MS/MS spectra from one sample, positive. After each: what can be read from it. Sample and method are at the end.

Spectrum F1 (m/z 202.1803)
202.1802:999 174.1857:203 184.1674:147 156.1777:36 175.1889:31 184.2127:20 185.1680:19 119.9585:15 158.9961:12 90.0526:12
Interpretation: Composition C11H24NO2+; not identified further. This scan alone may not settle the call. Retention time: 4.3 min.

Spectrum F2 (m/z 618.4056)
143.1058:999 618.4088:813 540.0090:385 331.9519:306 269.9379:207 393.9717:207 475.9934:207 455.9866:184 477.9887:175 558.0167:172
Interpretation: Ion C28H60NO13+, likely [M+NH4]+ of C28H56O13; structure open. Retention time: 4.4 min.

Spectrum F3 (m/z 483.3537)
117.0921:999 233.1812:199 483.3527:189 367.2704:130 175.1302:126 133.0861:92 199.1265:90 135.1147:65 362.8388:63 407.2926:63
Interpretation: Composition C24H51O9+; not identified further. Retention time: 4.4 min.

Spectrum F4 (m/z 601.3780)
143.1066:999[C8H15O2+] 89.0595:280[C4H9O2+] 133.0855:243 177.1106:190[C8H17O4+] 144.1082:92 124.0801:89 80.0546:87 320.6741:70 210.1209:65 515.7409:65
Interpretation: Best ion formula, uncertain: C28H57O13+. Retention time: 4.4 min.

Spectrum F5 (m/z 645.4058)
143.1061:999[C8H15O2+] 187.1335:118[C10H19O3+] 144.1127:107 133.0858:94 89.0591:93[C4H9O2+] 177.1148:82 234.1238:73 645.4084:65[C30H61O14+ (precursor)] 275.1784:62[C21H23+] 264.1193:59
Interpretation: [M+H]+ of C30H60O14; best candidate, uncertain: CCCCCC(=O)OCCOCCOCCOCCOCCOCCOCCOCCOCCOCCOCCOCCO. Retention time: 4.4 min.
Possible structures for C30H60O14 [M+H]+ (probability): CCCCCC(=O)OCCOCCOCCOCCOCCOCCOCCOCCOCCOCCOCCOCCO: 0.64 | CC(C)C(C)C(=O)OCCOCCOCCOCCOCCOCCOCCOCCOCCOCCOCCOCCO (in silico): 0.03 | not listed: 0.33

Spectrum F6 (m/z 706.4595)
143.1068:999[C8H15O2+] 706.4536:850[C32H68NO15+ (precursor)] 133.0872:242 89.0611:104 689.4365:102 303.1706:87 682.6320:77 704.3968:76 90.0689:72 645.2560:66
Interpretation: Best ion formula, uncertain: C32H68NO15+. This scan alone may not settle the call. Retention time: 4.4 min.

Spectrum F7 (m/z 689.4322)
143.1060:999[C8H15O2+] 689.4301:207[C32H65O15+ (precursor)] 177.1127:197[C8H17O4+] 347.1305:155 133.0812:148 89.0581:145 642.1042:96 459.0331:93 516.3158:93 342.8728:86
Interpretation: Best ion formula, uncertain: C32H65O15+. This ion alone may not settle the call. Retention time: 4.4 min.

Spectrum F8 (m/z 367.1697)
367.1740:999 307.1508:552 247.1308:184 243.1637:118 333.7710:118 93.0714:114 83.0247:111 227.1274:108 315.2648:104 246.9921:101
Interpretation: Low-mass fragments fit 83.0247 C3H3N2O+. Retention time: 4.4 min.

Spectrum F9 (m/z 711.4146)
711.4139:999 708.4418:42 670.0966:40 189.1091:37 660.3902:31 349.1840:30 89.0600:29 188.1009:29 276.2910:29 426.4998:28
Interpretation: Best ion formula, uncertain: C32H64NaO15+. This ion alone may not settle the call. Retention time: 4.4 min.

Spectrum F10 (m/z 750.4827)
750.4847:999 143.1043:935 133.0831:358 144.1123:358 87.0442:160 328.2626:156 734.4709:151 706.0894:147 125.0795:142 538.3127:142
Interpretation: Best ion formula, uncertain: C34H72NO16+. This scan alone may not settle the call. Retention time: 4.4 min.

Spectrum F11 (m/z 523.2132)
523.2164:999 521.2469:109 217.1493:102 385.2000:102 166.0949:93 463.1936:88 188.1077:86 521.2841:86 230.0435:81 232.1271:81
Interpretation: Best ion formula, uncertain: C24H36NaO11+. This scan alone may not settle the call. Retention time: 4.4 min.

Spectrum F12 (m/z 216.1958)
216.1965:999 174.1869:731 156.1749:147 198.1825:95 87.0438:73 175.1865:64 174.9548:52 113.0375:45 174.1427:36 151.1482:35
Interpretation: Composition C12H26NO2+; not identified further. This scan alone may not settle the call. Retention time: 4.5 min.

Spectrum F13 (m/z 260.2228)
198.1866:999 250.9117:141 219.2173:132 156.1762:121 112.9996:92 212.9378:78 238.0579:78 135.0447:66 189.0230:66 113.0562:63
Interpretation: Best ion formula, uncertain: C14H30NO3+. This scan alone may not settle the call. Retention time: 4.5 min.

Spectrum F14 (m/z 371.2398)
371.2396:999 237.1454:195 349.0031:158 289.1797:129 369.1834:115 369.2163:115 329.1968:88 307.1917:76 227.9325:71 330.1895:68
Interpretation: Best ion formula, uncertain: C18H36NaO6+. Retention time: 4.6 min.

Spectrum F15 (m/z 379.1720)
379.1737:999[C18H28NaO7+ (precursor)] 121.1015:699[C9H13+] 301.1667:341 177.1249:243[C10H18NaO+] 237.1505:195 319.1516:192[C16H24NaO5+ loss of C2H4O2] 93.0703:129[C7H9+] 321.1719:111 122.1037:107 241.1430:103[C13H21O4+ loss of C5H7NaO3]
Interpretation: Best ion formula, uncertain: C18H28NaO7+. This scan alone may not settle the call. Retention time: 4.6 min.

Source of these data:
Sample origin: Homo sapiens
Acquired on: maXis
Preparation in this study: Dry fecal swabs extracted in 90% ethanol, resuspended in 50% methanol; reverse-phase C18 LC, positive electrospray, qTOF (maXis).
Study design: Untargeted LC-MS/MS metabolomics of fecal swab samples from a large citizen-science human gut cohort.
Material: feces
Extract: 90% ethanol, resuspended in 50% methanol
Project: AmericanGut3K dataset
Keywords: Fecal
